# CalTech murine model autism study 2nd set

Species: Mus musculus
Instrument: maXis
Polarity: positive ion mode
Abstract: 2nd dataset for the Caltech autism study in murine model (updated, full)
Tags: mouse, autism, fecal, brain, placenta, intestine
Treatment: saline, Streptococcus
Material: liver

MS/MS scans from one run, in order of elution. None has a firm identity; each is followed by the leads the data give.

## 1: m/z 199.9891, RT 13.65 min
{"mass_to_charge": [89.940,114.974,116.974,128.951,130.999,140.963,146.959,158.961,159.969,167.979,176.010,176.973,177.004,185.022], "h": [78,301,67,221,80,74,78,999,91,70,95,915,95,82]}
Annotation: Reads as inorganic or metal-containing ion. A better scan would help confirm this.

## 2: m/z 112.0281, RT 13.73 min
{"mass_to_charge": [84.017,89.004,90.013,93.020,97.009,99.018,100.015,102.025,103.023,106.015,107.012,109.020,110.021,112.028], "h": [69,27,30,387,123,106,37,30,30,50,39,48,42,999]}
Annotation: No confident match or formula.

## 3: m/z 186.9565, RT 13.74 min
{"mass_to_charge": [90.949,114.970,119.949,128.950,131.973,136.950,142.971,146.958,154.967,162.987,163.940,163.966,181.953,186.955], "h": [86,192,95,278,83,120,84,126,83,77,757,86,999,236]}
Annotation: Reads as inorganic or metal-containing ion.

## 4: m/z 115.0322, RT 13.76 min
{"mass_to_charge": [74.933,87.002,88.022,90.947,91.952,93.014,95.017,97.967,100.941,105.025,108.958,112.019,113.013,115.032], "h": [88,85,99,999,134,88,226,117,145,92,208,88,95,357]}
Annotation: Reads as inorganic or metal-containing ion. A better scan would help confirm this.

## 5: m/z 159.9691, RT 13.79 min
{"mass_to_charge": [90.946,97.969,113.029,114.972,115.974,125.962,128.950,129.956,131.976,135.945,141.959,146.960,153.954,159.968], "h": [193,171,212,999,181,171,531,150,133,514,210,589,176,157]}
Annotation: Reads as inorganic or metal-containing ion.

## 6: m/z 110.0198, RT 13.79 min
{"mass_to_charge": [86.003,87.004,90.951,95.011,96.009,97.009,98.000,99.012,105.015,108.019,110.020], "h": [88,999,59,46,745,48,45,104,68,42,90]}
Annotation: Reads as magnesium adduct ion (MgC2H7O2Na+).

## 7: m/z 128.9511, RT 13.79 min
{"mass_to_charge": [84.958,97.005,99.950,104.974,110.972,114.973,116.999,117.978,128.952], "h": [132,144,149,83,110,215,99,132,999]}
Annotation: Ion formula probably C2H3Cl2O2+. A better scan would help confirm this.

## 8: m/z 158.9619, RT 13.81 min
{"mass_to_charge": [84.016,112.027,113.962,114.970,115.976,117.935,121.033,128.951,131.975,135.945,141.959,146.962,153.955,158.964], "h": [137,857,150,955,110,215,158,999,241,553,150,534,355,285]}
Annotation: Reads as inorganic or metal-containing ion.

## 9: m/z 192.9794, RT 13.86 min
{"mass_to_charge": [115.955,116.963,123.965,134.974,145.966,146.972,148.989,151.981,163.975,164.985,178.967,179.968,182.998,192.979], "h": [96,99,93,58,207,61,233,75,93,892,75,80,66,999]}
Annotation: Reads as inorganic or metal-containing ion.

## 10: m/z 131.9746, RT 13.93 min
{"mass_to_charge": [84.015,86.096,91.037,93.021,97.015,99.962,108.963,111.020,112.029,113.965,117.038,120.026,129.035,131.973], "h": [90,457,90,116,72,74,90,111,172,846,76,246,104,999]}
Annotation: Reads as iron adduct ion (FeC2H6NO2+). A better scan would help confirm this.

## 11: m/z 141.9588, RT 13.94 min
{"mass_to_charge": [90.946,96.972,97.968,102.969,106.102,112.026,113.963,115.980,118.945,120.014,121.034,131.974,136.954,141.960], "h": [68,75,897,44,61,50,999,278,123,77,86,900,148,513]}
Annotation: Reads as inorganic or metal-containing ion.

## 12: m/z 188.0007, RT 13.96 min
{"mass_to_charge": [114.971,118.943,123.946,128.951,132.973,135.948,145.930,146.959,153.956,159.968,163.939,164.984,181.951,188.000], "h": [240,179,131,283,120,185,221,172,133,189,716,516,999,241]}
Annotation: Reads as inorganic or metal-containing ion.

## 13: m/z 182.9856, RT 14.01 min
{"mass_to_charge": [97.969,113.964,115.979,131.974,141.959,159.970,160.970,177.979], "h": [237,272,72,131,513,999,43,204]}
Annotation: Reads as inorganic or metal-containing ion.

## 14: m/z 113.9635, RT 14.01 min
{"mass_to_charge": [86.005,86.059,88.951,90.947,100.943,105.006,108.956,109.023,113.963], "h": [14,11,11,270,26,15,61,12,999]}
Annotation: Reads as iron adduct ion (FeC2H4NO+). A better scan would help confirm this.

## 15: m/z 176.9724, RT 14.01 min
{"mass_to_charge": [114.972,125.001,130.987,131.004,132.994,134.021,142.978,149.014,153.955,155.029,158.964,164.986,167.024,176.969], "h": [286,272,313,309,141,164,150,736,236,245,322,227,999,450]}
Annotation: Reads as inorganic or metal-containing ion. A better scan would help confirm this.

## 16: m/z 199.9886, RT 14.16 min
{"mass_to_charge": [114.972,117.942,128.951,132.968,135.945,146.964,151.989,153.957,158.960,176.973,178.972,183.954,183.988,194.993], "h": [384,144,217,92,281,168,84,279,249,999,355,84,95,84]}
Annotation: Reads as inorganic or metal-containing ion. A better scan would help confirm this.

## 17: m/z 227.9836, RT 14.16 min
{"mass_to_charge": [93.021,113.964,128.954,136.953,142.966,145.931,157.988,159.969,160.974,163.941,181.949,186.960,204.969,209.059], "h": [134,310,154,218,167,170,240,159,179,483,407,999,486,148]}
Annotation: Reads as inorganic or metal-containing ion. A better scan would help confirm this.

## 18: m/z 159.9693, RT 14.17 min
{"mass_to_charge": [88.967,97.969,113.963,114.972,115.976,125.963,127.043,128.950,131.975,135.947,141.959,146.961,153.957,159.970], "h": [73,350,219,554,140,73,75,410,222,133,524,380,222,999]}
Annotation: Reads as inorganic or metal-containing ion.

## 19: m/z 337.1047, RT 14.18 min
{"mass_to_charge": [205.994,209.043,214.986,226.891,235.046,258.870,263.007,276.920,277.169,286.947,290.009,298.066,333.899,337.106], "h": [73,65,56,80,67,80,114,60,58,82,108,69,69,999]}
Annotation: Ion formula probably C18H18NaO5+. A better scan would help confirm this.

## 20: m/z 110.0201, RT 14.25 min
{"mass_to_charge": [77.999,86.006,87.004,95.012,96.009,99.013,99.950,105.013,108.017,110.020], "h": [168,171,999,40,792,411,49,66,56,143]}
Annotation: Reads as magnesium adduct ion (MgC2H7O2Na+). A better scan would help confirm this.

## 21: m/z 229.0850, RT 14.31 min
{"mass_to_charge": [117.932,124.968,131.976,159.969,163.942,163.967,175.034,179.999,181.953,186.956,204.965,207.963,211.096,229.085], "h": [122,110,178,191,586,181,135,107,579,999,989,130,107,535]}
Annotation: The ion is C14H13O3+. A better scan would help confirm this. Much of the strong signal is not assigned to this ion.

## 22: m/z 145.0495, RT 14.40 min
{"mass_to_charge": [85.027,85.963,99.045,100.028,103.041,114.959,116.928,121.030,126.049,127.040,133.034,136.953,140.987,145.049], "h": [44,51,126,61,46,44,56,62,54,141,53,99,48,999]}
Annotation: The ion is C6H9O4+.

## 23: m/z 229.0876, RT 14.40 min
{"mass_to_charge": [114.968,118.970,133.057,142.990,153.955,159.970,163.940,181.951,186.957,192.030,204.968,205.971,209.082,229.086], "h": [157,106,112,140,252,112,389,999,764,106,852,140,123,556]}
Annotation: Ion formula probably C14H13O3+. A better scan would help confirm this. Much of the strong signal is not assigned to this ion.

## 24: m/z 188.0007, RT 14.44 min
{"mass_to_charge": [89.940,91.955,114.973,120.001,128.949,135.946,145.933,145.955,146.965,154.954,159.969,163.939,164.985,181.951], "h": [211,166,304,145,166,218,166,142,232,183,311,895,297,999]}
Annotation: Reads as inorganic or metal-containing ion.

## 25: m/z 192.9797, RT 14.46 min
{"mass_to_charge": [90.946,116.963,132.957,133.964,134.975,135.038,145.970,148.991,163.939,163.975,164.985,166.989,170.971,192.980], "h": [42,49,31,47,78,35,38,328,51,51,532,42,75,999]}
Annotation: Reads as inorganic or metal-containing ion.

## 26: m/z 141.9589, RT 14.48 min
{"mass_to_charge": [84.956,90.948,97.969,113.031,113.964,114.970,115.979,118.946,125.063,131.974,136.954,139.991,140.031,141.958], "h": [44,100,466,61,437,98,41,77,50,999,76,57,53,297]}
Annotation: Reads as inorganic or metal-containing ion.

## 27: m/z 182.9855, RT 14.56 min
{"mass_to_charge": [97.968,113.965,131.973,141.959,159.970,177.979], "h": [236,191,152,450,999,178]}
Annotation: Reads as inorganic or metal-containing ion.

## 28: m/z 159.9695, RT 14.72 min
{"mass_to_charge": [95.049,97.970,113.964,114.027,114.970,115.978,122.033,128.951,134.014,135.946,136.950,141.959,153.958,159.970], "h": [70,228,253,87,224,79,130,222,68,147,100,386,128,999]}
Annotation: Ion formula probably C4H2NO4S+. A better scan would help confirm this.

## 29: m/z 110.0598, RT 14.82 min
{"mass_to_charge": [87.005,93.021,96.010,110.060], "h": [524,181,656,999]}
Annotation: Ion formula probably C6H8NO+. A better scan would help confirm this.
